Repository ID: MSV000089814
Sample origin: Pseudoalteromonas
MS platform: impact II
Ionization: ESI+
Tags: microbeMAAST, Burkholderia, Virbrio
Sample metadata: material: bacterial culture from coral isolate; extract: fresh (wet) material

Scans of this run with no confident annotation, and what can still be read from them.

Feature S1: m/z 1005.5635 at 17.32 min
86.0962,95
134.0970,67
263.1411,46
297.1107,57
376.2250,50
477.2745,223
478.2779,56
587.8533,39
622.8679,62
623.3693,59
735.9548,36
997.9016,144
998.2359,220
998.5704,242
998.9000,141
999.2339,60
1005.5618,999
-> Low-mass fragments fit 134.0970 C9H12N+, 86.0962 C5H12N+. Often a marker: 86.0962 (leucine or isoleucine immonium); isomers are possible.

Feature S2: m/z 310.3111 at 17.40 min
69.0698,47 (C5H9+)
81.0697,52 (C6H9+)
83.0858,134 (C6H11+)
93.0695,46 (C7H9+)
95.0857,67 (C7H11+)
97.0655,69 (C6H9O+)
97.1014,135 (C7H13+)
100.0763,69 (C5H10NO+)
107.0858,41 (C8H11+)
109.1009,54 (C8H13+)
111.0810,47 (C7H11O+)
114.0913,62 (C6H12NO+)
121.1012,70 (C9H13+)
128.1073,50 (C7H14NO+)
135.1168,63 (C10H15+)
275.2737,122 (C20H35+ (H2O + NH3 lost))
293.2845,186 (C20H37O+ (NH3 lost))
310.3104,999 (precursor)
-> Likely formula C20H39NO ([M+H]+, ion C20H40NO+).

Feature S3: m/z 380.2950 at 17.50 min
91.0551,70 (C7H7+)
156.0814,34 (C11H10N+)
185.0838,127 (C12H11NO+•)
186.0891,77
198.0914,172 (C13H12NO+)
199.0984,32 (C13H13NO+•)
380.2950,999 (precursor)
-> Likely formula C26H37NO ([M+H]+, ion C26H38NO+).
Chance of each structure for C26H37NO [M+H]+: 1-prop-2-enyl-2-[(E)-tetradec-1-enyl]quinolin-4-one, C=CCn1c(C=CCCCCCCCCCCCC)cc(=O)c2ccccc21, p=10% | 1-cyclopropyl-2-[(E)-tetradec-1-enyl]quinolin-4-one, CCCCCCCCCCCCC=Cc1cc(=O)c2ccccc2n1C1CC1, p=4% | something else, p=86%

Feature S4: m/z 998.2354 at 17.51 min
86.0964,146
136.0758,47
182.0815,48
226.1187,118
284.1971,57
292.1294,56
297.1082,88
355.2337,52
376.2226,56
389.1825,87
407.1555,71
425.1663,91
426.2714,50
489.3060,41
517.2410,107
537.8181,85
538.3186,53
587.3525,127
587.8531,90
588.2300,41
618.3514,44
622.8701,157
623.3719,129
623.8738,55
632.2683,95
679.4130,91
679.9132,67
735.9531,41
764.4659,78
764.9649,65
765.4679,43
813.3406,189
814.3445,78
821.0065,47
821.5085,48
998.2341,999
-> Low-mass fragments fit 136.0758 C8H10NO+, 86.0964 C5H12N+. Often a marker: 136.0758 (tyrosine immonium), 86.0964 (leucine or isoleucine immonium); isomers are possible.

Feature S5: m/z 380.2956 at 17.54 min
91.0546,46 (C7H7+)
118.0649,17 (C8H8N+)
156.0805,30 (C11H10N+)
185.0835,130 (C12H11NO+•)
186.0902,57
198.0915,167 (C13H12NO+)
352.3018,18
380.2949,999 (precursor)
-> Likely formula C26H37NO ([M+H]+, ion C26H38NO+).
Chance of each structure for C26H37NO [M+H]+: 1-prop-2-enyl-2-[(E)-tetradec-1-enyl]quinolin-4-one, C=CCn1c(C=CCCCCCCCCCCCC)cc(=O)c2ccccc21, p=10% | 1-cyclopropyl-2-[(E)-tetradec-1-enyl]quinolin-4-one, CCCCCCCCCCCCC=Cc1cc(=O)c2ccccc2n1C1CC1, p=4% | something else, p=86%

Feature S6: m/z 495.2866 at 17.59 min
81.0337,59 (C5H5O+)
86.0965,156 (C5H12N+)
97.0763,60 (C5H9N2+)
105.0697,86 (C8H9+)
107.0489,181 (C7H7O+)
107.0859,50 (C8H11+)
109.1009,118 (C8H13+)
119.0858,61 (C9H11+)
121.1011,100 (C9H13+)
122.0592,67 (C7H8NO+)
123.0440,83 (C7H7O2+)
123.1173,52 (C9H15+)
139.0870,81 (C7H11N2O+)
140.0700,82 (C7H10NO2+)
143.0861,59 (C11H11+)
147.1172,142 (C11H15+)
157.0977,52 (C7H13N2O2+)
164.0330,56
165.0659,167 (C8H9N2O2+)
166.0504,204 (C8H8NO3+)
183.0773,190 (C8H11N2O3+)
184.0607,93 (C8H10NO4+)
198.1477,55
213.1642,100 (C16H21+)
229.1585,156 (C16H21O+)
275.1025,169 (C14H15N2O4+)
279.1763,68
280.2639,121
293.1898,73 (C21H25O+)
298.2729,96
321.1850,54 (C22H25O2+)
459.2642,91 (C29H35N2O3+ (2 H2O lost))
477.2752,592 (C29H37N2O4+ (H2O lost))
478.2770,135
493.2715,84
495.2849,999 (precursor)
-> Likely formula C29H38N2O5 ([M+H]+, ion C29H39N2O5+).
Chance of each structure for C29H38N2O5 [M+H]+: Ikarugamycin epoxide, CCC1C(C)CC2C3CC4C=CC(O)=C5C(=O)NC(CCCNC(=O)C=CCC4C3C3OC3C12)C5=O, p=9% | Xanthobaccin C, CCC1CC2CC3C4CC=CC(=O)NCCCC5NC(=O)C(=C5O)C(=O)C=CC4CC(=O)C3C2C1C, p=9% | something else, p=82%

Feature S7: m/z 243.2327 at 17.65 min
81.0703,28 (C6H9+)
83.0852,34 (C6H11+)
103.0757,108 (C5H11O2+)
117.0911,79 (C6H13O2+)
131.1074,25 (C7H15O2+)
243.2318,999 (precursor)
-> [M+H]+ of C15H30O2; a weak lead is Methyl tetradecanoate, CCCCCCCCCCCCCC(=O)OC or something close to it.
Chance of each structure for C15H30O2 [M+H]+: Methyl tetradecanoate, CCCCCCCCCCCCCC(=O)OC, p=60% | Ethyl tridecanoate, CCCCCCCCCCCCC(=O)OCC, p=5% | something else, p=35%

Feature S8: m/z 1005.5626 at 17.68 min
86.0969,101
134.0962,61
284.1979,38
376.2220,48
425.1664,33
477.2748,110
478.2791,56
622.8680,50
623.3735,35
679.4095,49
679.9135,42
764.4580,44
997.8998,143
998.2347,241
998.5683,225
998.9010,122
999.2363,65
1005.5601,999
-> Low-mass fragments fit 134.0962 C9H12N+, 86.0969 C5H12N+. Often a marker: 86.0969 (leucine or isoleucine immonium); isomers are possible.

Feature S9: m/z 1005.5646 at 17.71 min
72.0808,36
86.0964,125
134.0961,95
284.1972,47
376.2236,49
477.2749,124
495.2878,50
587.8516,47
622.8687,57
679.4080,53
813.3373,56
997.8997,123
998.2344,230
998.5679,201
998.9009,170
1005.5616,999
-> Low-mass fragments fit 134.0961 C9H12N+, 86.0964 C5H12N+, 72.0808 C4H10N+. Often a marker: 86.0964 (leucine or isoleucine immonium); isomers are possible.

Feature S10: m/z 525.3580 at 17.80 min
81.0699,49 (C6H9+)
95.0865,75 (C7H11+)
107.0862,47 (C8H11+)
109.1014,44 (C8H13+)
121.1016,55 (C9H13+)
197.0809,999 (C10H13O4+)
237.1130,117 (C13H17O4+)
263.1289,131 (C15H19O4+)
525.3604,119 (precursor)
-> Ion formula probably C33H49O5+. This ion alone may not settle the call.

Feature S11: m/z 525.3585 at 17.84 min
81.0700,64 (C6H9+)
93.0696,52 (C7H9+)
95.0856,54 (C7H11+)
107.0855,54 (C8H11+)
109.1013,73 (C8H13+)
119.0846,42 (C9H11+)
121.1011,78 (C9H13+)
135.1171,63 (C10H15+)
147.1170,39
149.1325,42 (C11H17+)
154.0634,37
161.1337,36
169.0869,40
197.0807,999 (C10H13O4+)
198.0841,104
235.0957,84 (C13H15O4+)
237.1120,92 (C13H17O4+)
263.1271,163 (C15H19O4+)
525.3571,140 (precursor)
-> Ion formula probably C33H49O5+. This ion alone may not settle the call.

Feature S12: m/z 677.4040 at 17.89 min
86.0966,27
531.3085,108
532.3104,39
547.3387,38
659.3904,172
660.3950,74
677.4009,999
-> Candidate ion formulas, none certain: C36H57N2O10+ 0.09. Low-mass fragments fit 86.0966 C5H12N+. Often a marker: 86.0966 (leucine or isoleucine immonium); isomers are possible.

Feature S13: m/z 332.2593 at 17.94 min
96.0445,55 (C5H6NO+)
120.0434,60
122.0231,155 (C6H4NO2+)
122.0611,51
138.0541,191 (C7H8NO2+)
150.0550,79 (C8H8NO2+)
151.0626,83 (C8H9NO2+•)
314.2472,68 (C21H32NO+ (H2O lost))
332.2576,999 (precursor)
-> Ion formula probably C21H34NO2+.

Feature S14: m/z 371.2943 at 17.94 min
91.0551,54 (C7H7+)
107.0494,246 (C7H7O+)
119.0491,216 (C8H7O+)
133.0529,62
134.0608,82
147.0441,999 (C9H7O2+)
148.0473,88
371.2935,678 (precursor)
-> [M+H-H2O]+ of C25H40O3; a weak lead is 3-(4-hexadecoxyphenyl)prop-2-enoic acid, CCCCCCCCCCCCCCCCOc1ccc(C=CC(=O)O)cc1 or something close to it.
Chance of each structure for C25H40O3 [M+H-H2O]+: 3-(4-hexadecoxyphenyl)prop-2-enoic acid, CCCCCCCCCCCCCCCCOc1ccc(C=CC(=O)O)cc1, p=60% | something else, p=40%

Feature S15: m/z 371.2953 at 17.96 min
91.0538,46 (C7H7+)
107.0491,206 (C7H7O+)
119.0495,269 (C8H7O+)
133.0527,48
147.0440,999 (C9H7O2+)
148.0466,98
175.0752,46 (C11H11O2+)
371.2939,643 (precursor)
-> [M+H-H2O]+ of C25H40O3; a weak lead is 3-(4-hexadecoxyphenyl)prop-2-enoic acid, CCCCCCCCCCCCCCCCOc1ccc(C=CC(=O)O)cc1 or something close to it.
Chance of each structure for C25H40O3 [M+H-H2O]+: 3-(4-hexadecoxyphenyl)prop-2-enoic acid, CCCCCCCCCCCCCCCCOc1ccc(C=CC(=O)O)cc1, p=60% | something else, p=40%

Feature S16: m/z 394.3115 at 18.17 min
91.0542,54 (C7H7+)
156.0796,35
185.0839,99 (C12H11NO+•)
186.0911,54 (C12H12NO+)
198.0918,121 (C13H12NO+)
394.3104,999 (precursor)
-> Ion formula probably C27H40NO+.
